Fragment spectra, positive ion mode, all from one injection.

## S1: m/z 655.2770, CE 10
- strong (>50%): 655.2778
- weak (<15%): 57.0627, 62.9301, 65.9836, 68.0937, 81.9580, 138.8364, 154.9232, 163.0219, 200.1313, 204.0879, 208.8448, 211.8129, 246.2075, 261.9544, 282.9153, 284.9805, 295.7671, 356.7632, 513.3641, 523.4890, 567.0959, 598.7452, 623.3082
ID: Ion formula probably C36H39N4O8+. A better scan would help confirm this.

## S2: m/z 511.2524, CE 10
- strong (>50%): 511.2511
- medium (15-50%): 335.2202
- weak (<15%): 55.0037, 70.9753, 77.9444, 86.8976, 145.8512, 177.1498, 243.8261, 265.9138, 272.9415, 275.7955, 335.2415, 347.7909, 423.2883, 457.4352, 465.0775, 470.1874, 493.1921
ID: Ion formula probably C24H40NaO10+. A better scan would help confirm this.

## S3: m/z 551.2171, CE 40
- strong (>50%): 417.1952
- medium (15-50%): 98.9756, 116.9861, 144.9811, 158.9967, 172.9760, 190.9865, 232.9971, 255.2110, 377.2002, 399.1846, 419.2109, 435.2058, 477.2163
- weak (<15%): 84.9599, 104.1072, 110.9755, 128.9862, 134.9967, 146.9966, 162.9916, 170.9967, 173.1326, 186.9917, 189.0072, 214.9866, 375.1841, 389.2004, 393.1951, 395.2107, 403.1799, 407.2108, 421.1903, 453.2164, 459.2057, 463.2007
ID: Neutral losses: C2H2O3 to 477.2163. Low-mass fragments fit 173.1326 C13H17+, 104.1072 C5H14NO+. No formula scored well. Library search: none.

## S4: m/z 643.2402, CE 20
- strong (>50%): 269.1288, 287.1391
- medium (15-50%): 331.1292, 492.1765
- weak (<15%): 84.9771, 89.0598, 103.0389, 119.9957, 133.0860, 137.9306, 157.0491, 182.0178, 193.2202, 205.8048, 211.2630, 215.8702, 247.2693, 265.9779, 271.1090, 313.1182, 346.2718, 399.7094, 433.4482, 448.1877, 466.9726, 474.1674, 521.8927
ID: Low-mass fragments fit 89.0598 C4H9O2+. Tentative formulas, best first: C34H35N4O9+ 0.09. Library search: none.

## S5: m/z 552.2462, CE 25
- strong (>50%): 359.1856 [C21H27O5+ (loss of C6H11NO6)]
- medium (15-50%): 214.9649, 341.1755 [C21H25O4+]
- weak (<15%): 113.0491, 114.0663, 136.1461, 155.1390, 179.0079, 196.9543, 215.9268, 220.0018, 232.9757, 238.9430, 255.2106 [C19H27+], 291.3122, 321.6907, 342.0080, 348.0539, 353.4210, 376.2177, 376.2493 [C22H34NO4+ (loss of C5H4O7)], 407.9362, 418.2834, 431.1191, 446.4136, 470.1700, 488.1798, 506.2127, 550.0261
ID: Likely formula C27H34O11 ([M+NH4]+, ion C27H38NO11+). A better scan would help confirm this. Confidence 0.73.

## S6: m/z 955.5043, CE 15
- strong (>50%): 489.2463 [C25H38NaO8+]
- weak (<15%): 58.0691, 59.9795, 66.9244, 70.0292, 75.0970, 152.9956, 199.0213 [C6H8NaO6+], 227.0621, 269.7095, 276.2285, 303.7423, 315.1408, 317.1205 [C12H22NaO8+], 327.3924, 332.0018, 402.9805, 410.7643, 489.1354 [C31H21O6+], 518.6235, 589.7130, 633.2369 [C26H42NaO16+], 698.7079, 710.6806
ID: Ion formula probably C50H76NaO16+. Confidence 0.68.

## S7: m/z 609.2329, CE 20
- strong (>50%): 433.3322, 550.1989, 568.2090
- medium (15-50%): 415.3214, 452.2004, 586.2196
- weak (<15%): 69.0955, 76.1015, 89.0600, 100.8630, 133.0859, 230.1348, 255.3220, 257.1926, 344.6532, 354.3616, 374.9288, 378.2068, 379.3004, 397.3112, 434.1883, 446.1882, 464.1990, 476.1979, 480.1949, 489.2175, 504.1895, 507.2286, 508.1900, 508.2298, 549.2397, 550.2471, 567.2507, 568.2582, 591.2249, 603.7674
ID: Low-mass fragments fit 133.0859 C6H13O3+, 89.0600 C4H9O2+. No formula scored well. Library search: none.

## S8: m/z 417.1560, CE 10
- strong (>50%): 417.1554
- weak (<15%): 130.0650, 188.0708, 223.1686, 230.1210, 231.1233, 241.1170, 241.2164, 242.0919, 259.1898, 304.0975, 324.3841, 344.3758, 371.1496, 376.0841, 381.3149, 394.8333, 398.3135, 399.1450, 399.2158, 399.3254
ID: Neutral losses: H2O to 399.1450, CH2O2 to 371.1496. Low-mass fragments fit 130.0650 C9H8N+. No formula scored well. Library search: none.

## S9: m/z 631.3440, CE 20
- strong (>50%): 455.3134 [C27H44NaO4+ (loss of C6H8O6)], 631.3450 [C33H52NaO10+ (precursor)]
- medium (15-50%): 249.0419, 365.0882 [C17H17O9+]
- weak (<15%): 58.0701, 59.9752, 124.0477, 133.0861 [C6H13O3+], 161.1327 [C12H17+], 199.1319, 249.7968, 342.2175, 376.1295, 425.1102, 455.2104, 516.7585, 522.4830, 577.4943
ID: Ion formula probably C33H52NaO10+. A better scan would help confirm this. Confidence 0.72.

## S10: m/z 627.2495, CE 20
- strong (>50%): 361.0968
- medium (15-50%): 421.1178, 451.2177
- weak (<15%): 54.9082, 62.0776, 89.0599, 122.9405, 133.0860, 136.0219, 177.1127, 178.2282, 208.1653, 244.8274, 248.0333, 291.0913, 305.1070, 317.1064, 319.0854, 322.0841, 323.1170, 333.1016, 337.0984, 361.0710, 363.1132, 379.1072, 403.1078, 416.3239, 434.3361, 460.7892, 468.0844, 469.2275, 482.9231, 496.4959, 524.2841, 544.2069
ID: Neutral losses: C6H8O6 to 451.2177. Low-mass fragments fit 133.0860 C6H13O3+, 89.0599 C4H9O2+. No formula scored well. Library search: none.

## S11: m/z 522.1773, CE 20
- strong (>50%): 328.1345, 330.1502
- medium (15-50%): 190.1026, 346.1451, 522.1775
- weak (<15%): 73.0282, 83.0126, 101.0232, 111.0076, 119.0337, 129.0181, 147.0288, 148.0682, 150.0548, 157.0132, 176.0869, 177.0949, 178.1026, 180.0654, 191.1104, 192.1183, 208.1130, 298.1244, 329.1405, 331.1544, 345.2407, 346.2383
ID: Neutral losses: C6H8O6 to 346.1451. Low-mass fragments fit 101.0232 C4H5O3+. No formula scored well. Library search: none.

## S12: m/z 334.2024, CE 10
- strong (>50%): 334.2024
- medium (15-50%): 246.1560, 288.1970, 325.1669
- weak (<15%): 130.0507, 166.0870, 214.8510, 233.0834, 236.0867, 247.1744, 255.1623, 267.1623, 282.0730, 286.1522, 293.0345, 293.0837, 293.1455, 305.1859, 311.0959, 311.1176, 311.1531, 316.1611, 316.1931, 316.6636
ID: Neutral losses: H2O to 316.1931, CH2O2 to 288.1970. Low-mass fragments fit 166.0870 C9H12NO2+. No formula scored well. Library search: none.

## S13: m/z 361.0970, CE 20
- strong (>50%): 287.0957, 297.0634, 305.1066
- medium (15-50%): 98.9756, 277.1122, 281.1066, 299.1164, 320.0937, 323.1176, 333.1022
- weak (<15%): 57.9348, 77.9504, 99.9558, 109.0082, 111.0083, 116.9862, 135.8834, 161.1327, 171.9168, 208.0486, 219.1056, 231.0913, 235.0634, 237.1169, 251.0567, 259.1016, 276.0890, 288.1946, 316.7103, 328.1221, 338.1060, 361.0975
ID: Neutral losses: CO to 333.1022, C2H2O3 to 287.0957. Low-mass fragments fit 161.1327 C12H17+. No formula scored well. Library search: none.

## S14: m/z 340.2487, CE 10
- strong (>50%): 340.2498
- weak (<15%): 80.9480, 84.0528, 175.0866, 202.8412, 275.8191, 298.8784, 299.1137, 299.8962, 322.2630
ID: Ion formula C19H34NO4+; adduct and structure open. A better scan would help confirm this.

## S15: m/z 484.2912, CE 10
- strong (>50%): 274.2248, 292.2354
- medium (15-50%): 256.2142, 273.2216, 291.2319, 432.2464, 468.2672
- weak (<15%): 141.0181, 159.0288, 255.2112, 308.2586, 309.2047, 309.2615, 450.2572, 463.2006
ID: Ion formula probably C25H42NO8+. A better scan would help confirm this.

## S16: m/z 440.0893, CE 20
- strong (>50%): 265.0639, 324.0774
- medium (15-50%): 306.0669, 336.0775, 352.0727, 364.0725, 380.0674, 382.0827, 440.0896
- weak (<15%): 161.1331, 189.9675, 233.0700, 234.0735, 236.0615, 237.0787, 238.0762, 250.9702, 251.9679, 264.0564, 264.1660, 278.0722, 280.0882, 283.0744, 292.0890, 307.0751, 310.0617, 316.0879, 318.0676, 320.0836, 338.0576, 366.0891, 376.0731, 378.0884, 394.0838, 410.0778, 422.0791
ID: Neutral losses: C2H4O2 to 380.0674. Low-mass fragments fit 161.1331 C12H17+. Tentative formulas, best first: C19H19N3NaO6S+ 0.09. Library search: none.

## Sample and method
Species named by the depositors: Homo sapiens
Title: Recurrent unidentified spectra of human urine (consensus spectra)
